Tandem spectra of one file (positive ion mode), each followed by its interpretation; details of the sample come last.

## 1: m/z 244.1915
86.1095 7
91.0563 7
93.0690 14 C7H9+
93.0955 7
95.0100 6
95.0488 7 C6H7O+
107.0872 9
109.1044 6
121.0627 9
125.0342 8
135.1174 20 C10H15+
139.0746 8
139.0933 7
149.1302 24
149.1563 9
151.1117 14 C10H15O+ loss of C3H11NO2
151.1531 7
153.1273 40 C10H17O+ loss of C3H9NO2
154.1300 12
167.0702 8
167.1463 13
177.1265 28 C12H17O+ loss of CH9NO2
199.1152 7
209.1543 81 C13H21O2+ loss of H2O + NH3
210.1607 8
213.1465 10 C12H21O3+ loss of CH5N
227.1645 100 C13H23O3+ loss of NH3
228.1685 12
Interpretation: Likely Methyl dihydrojasmonate, CCCCCC1C(=O)CCC1CC(=O)OC or a close isomer (C13H22O3, [M+NH4]+). Confidence 0.86. Retention time: 324 s.
Chance of each structure for C13H22O3 [M+NH4]+: Methyl dihydrojasmonate, CCCCCC1C(=O)CCC1CC(=O)OC: 35%; methyl 2-(3-oxo-1-pentylcyclopentyl)acetate, CCCCCC1(CC(=O)OC)CCC(=O)C1: 4%; methyl 2-(5-tert-butyl-2-oxocyclohexyl)acetate, COC(=O)CC1CC(C(C)(C)C)CCC1=O: 3%; methyl (3S)-3-[(1S)-2-oxocyclopentyl]heptanoate, CCCCC(CC(=O)OC)C1CCCC1=O: 3%; none of these: 55%

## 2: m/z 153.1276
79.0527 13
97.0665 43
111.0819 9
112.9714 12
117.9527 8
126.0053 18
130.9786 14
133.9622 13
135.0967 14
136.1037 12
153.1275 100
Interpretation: Composition C10H17O+; not identified further. A better scan would help confirm this. Retention time: 324 s.

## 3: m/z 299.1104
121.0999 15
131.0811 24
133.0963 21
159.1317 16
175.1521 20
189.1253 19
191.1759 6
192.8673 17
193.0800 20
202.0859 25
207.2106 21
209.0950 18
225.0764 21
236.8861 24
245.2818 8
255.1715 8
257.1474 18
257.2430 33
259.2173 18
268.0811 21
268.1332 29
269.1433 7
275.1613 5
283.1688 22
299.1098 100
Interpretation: Best ion formula, uncertain: C12H20NaO7+. Another ion of the same compound would help confirm this. Much of the strong signal is not assigned to this ion. Retention time: 326 s.

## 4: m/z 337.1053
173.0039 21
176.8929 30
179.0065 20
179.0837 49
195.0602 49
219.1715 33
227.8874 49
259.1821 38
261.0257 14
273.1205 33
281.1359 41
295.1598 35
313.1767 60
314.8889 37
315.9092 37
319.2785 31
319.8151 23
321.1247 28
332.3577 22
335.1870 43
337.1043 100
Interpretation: Best ion formula, uncertain: C18H18NaO5+. Another ion of the same compound would help confirm this. Much of the strong signal is not assigned to this ion. Retention time: 326 s.

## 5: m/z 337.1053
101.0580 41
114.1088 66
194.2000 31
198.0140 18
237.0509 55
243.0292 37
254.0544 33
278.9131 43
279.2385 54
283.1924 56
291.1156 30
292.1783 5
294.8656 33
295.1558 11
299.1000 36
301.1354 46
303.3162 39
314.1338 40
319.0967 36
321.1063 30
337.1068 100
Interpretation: Best ion formula, uncertain: C18H18NaO5+. Another ion of the same compound would help confirm this. Much of the strong signal is not assigned to this ion. Retention time: 328 s.

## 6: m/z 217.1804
85.1000 10 C6H13+
87.0102 11
89.0583 11
113.0964 100 C7H13O+
114.0979 15
115.8911 5
131.1061 100 C7H15O2+ loss of C5H10O
131.9038 7
132.1088 22
140.9988 9
149.1149 12
159.1163 12
166.9852 10
174.1534 14
176.1003 15
182.1156 7
187.1127 9
199.1346 10
199.1689 26 C12H23O2+ loss of H2O
202.1335 10
204.1169 3
215.1254 10
217.1837 12
Interpretation: Best ion formula, uncertain: C12H25O3+. Confidence 0.84. Retention time: 330 s.
Chance of each structure for C12H24O3 [M+H]+: 5-hydroxypentyl heptanoate, CCCCCCC(=O)OCCCCCO: 38%; 4-hydroxypentyl heptanoate, CCCCCCC(=O)OCCCC(C)O: 5%; 2-hydroxypentyl heptanoate, CCCCCCC(=O)OCC(O)CCC: 3%; none of these: 54%

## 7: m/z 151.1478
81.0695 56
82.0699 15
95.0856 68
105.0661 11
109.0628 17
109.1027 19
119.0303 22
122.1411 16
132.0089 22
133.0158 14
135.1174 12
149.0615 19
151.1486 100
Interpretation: Composition C11H19+; not identified further. Retention time: 331 s.

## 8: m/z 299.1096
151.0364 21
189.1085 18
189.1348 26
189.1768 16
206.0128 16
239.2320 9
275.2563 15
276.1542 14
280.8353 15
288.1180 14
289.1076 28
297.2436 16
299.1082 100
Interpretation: Composition C12H20NaO7+; not identified further. Another ion of the same compound would help confirm this. Retention time: 334 s.

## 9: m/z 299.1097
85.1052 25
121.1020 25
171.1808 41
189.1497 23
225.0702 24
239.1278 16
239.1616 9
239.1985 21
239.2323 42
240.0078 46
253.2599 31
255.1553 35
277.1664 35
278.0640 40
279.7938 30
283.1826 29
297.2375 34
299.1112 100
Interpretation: Composition C12H20NaO7+; not identified further. Another ion of the same compound would help confirm this. Much of the strong signal is not assigned to this ion. Retention time: 341 s.

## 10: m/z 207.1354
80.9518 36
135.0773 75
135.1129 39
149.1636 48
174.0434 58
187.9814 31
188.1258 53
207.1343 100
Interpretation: Best ion formula, uncertain: C11H20NaO2+. Retention time: 342 s.

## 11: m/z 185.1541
81.0718 4
83.0473 4
83.0853 9 C6H11+
85.1035 2
91.0544 3
93.0707 6 C7H9+ loss of C4H12O2
95.0859 11 C7H11+ loss of C4H10O2
97.0655 13 C6H9O+ loss of C5H12O
97.1009 5 C7H13+ loss of C4H8O2
98.0686 3
101.0597 5 C5H9O2+ loss of C6H12
107.0868 7 C8H11+ loss of C3H10O2
108.0886 4
109.1021 7 C8H13+ loss of C3H8O2
111.0802 10 C7H11O+ loss of C4H10O
112.0871 2
115.0761 2
121.1007 9 C9H13+ loss of C2H8O2
123.1191 5
125.0960 3
125.1308 11
129.0912 6 C7H13O2+ loss of C4H8
149.1324 100 C11H17+ loss of 2 H2O
149.1566 3
150.1366 8
167.1432 98 C11H19O+ loss of H2O
168.1474 9
185.1539 38 precursor
Interpretation: Likely delta-Undecalactone, CCCCCCC1CCCC(=O)O1 or a close isomer (C11H20O2, [M+H]+). Likely class: Lactones. Confidence 0.90. Retention time: 343 s.
Chance of each structure for C11H20O2 [M+H]+: delta-Undecalactone, CCCCCCC1CCCC(=O)O1: 19%; CCCCCCC1(C)CCC(=O)O1: 7%; none of these: 74%

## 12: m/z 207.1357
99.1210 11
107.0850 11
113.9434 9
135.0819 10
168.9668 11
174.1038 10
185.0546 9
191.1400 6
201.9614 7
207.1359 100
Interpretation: Best ion formula, uncertain: C11H20NaO2+. Another ion of the same compound would help confirm this. Retention time: 343 s.

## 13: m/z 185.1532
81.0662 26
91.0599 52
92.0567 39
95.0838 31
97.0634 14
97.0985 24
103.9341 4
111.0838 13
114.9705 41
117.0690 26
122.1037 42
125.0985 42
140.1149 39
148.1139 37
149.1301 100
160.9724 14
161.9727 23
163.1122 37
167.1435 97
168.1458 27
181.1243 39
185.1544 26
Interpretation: Composition C11H21O2+; not identified further. Much of the strong signal is not assigned to this ion. Retention time: 346 s.

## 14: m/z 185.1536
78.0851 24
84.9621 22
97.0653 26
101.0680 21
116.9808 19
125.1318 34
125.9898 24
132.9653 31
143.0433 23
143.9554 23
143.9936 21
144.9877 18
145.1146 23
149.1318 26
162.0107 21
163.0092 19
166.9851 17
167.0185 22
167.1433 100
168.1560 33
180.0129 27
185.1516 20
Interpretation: Best ion formula, uncertain: C11H21O2+. Much of the strong signal is not assigned to this ion. Retention time: 349 s.

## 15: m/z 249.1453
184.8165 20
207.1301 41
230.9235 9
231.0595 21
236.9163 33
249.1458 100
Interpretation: Composition C13H22NaO3+; not identified further. Another ion of the same compound would help confirm this. Retention time: 350 s.

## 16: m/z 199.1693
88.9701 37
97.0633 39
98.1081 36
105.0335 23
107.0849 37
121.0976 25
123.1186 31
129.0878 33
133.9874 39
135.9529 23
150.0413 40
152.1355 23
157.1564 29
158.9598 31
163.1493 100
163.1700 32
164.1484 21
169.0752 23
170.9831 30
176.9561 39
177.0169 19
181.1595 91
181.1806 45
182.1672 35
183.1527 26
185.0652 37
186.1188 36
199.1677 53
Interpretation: Ion C12H23O2+, likely [M+H]+ of C12H22O2; structure open. Much of the strong signal is not assigned to this ion. Retention time: 350 s.

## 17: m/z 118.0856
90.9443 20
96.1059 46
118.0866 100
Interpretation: Composition C5H12NO2+; not identified further. A better scan would help confirm this. Retention time: 354 s.

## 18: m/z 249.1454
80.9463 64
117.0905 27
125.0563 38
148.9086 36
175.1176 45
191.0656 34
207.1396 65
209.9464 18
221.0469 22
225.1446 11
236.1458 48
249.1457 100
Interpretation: Composition C13H22NaO3+; not identified further. Another ion of the same compound would help confirm this. Retention time: 354 s.

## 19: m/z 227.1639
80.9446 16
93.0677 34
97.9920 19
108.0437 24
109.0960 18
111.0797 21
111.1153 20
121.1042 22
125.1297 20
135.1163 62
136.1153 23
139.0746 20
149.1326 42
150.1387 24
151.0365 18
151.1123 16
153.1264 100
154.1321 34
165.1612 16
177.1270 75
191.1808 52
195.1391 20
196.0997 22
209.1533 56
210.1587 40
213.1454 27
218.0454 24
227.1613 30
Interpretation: Composition C13H23O3+; not identified further. Retention time: 356 s.

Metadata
Species named by the depositors: Homo sapiens
Mass spectrometer: maXis
Run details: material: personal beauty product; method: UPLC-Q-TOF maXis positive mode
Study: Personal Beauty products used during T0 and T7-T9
